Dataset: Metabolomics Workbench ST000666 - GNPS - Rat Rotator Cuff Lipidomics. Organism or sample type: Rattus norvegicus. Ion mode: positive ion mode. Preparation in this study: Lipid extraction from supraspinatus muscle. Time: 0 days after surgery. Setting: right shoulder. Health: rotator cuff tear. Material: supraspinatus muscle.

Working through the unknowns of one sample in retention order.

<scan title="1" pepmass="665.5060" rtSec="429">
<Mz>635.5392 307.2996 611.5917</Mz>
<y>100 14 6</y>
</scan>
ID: Likely inorganic or metal-containing ion.

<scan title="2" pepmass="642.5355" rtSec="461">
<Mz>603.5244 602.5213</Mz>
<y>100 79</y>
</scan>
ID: Likely inorganic or metal-containing ion.

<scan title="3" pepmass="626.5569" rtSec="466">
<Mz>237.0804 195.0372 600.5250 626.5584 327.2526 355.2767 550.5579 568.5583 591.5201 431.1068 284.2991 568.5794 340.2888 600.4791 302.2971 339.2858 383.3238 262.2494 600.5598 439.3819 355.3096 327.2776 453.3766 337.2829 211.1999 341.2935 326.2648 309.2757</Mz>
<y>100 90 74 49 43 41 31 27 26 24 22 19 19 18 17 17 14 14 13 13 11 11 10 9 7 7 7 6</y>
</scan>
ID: Losses from the precursor: H2O + NH3 to 591.5201.

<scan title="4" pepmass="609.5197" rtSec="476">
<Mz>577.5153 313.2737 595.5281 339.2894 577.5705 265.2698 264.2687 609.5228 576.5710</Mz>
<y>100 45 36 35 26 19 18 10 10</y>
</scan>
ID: Tentative composition C41H69O3+. Another ion of the same compound would help confirm this. Much of the strong signal is not assigned to this ion.

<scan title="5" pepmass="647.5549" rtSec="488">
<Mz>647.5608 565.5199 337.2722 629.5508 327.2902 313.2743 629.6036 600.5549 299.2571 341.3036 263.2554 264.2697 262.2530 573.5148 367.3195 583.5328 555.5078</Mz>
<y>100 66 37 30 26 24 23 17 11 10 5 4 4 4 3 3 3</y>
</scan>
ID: Ranked ion formulas (unconfirmed): C36H75N2O7+ (75% of fragment height).

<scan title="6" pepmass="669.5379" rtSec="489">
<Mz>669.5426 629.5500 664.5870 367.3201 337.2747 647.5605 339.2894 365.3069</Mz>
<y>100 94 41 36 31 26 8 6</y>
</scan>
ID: Tentative composition C41H74NaO5+.
Peaks: 337.2747 = C21H37O3+ | 365.3069 = C23H41O3+ | 669.5426 = precursor

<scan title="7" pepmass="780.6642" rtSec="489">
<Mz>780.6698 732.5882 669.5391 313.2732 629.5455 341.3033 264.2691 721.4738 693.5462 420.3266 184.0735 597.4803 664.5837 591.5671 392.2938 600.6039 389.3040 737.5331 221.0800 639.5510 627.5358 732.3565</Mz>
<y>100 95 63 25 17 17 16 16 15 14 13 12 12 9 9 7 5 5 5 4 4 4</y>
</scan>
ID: Tentative composition C47H90NO7+. A better scan would help confirm this.

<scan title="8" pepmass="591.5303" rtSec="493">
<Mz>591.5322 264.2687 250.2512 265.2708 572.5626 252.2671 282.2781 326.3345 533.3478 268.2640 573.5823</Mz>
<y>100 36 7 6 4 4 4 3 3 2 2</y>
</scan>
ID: Tentative composition C38H71O4+. This spectrum alone may not be enough to confirm it.

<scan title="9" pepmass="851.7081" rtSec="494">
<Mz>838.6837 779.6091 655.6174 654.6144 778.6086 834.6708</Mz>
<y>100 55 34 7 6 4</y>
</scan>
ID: The ion is C50H95N2O8+. Another ion of the same compound would help confirm this.

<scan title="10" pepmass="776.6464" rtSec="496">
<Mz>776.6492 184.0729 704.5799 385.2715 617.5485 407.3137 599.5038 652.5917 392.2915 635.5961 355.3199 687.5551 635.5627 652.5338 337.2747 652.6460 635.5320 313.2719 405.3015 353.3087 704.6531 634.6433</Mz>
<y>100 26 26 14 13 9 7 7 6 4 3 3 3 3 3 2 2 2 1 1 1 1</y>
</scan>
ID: A weak lead: PC O-36:0, C44H90NO7P, [M+H]+. A better scan would help confirm this.
Peaks: 184.0729 = C5H15NO4P+ | 337.2747 = C21H37O3+ | 355.3199 = C22H43O3+ | 385.2715 = C18H42O6P+ | 392.2915 = C20H43NO4P+ | 405.3015 = C25H41O4+ | 407.3137 = C25H43O4+ | 635.5961 = C41H79O4+ loss of C3H12NO3P | 776.6492 = precursor

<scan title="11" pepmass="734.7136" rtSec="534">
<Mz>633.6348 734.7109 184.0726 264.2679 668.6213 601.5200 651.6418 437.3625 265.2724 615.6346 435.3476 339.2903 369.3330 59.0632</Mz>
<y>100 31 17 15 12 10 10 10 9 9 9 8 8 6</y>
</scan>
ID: Ranked ion formulas (unconfirmed): C51H92NO+ (41% of fragment height).

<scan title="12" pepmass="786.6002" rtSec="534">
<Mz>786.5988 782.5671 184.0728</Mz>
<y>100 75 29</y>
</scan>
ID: Tentative composition C44H85NO8P+.

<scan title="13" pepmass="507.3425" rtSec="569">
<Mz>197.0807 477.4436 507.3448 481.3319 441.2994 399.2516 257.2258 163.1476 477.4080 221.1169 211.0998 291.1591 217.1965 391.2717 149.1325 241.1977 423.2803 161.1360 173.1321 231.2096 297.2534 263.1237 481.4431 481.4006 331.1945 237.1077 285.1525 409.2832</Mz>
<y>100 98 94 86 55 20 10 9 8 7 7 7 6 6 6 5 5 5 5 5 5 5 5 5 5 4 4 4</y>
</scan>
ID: Fragments with one fitting formula: 173.1321 C13H17+, 163.1476 C12H19+, 149.1325 C11H17+.

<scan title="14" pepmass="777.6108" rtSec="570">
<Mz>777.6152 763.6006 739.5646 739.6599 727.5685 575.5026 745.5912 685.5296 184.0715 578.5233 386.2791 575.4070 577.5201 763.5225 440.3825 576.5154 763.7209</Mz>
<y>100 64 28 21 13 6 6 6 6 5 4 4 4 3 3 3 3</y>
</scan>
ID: A weak lead: PC O-34:2;O, C42H82NO8P, [M+NH4]+.
Peaks: 575.4070 = C31H60O7P+ | 576.5154 = C33H71NO4P+ | 577.5201 = C37H69O4+ | 763.6006 = C41H84N2O8P+ loss of CH2 | 777.6152 = precursor

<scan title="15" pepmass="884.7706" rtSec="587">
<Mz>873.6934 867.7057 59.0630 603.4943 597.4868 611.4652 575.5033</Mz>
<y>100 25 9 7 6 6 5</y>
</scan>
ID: Tentative composition C56H102NO6+.

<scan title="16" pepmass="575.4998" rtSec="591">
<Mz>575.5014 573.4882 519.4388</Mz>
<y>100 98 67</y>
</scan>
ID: Ranked ion formulas (unconfirmed): C37H67O4+ (61% of fragment height); C35H68NaO4+ (69% of fragment height). Losses from the precursor: C4H8 to 519.4388.

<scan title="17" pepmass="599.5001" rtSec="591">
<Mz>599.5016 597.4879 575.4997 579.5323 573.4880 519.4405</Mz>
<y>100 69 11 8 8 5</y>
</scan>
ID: Ranked ion formulas (unconfirmed): C37H68NaO4+ (73% of fragment height).

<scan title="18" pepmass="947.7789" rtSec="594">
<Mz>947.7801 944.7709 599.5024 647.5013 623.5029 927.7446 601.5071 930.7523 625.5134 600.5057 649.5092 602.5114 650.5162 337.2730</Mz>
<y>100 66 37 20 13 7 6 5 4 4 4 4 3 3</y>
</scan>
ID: Tentative composition C60H103N2O6+. Another ion of the same compound would help confirm this.

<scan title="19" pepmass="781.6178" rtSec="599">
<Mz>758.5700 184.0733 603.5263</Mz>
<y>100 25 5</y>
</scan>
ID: Tentative composition C43H87N2NaO6P+. Much of the strong signal is not assigned to this ion.
